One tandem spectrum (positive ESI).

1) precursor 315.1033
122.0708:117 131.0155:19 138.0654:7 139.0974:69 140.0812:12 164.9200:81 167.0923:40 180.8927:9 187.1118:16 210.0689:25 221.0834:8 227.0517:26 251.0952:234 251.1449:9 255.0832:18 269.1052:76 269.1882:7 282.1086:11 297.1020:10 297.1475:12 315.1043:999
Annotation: Best ion formula, uncertain: C12H20NaO8+. Another ion of the same compound would help confirm this. RT 49 s.

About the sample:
Source given for the study: environmental samples
Mass spectrometer: LTQ Orbitrap Elite
Run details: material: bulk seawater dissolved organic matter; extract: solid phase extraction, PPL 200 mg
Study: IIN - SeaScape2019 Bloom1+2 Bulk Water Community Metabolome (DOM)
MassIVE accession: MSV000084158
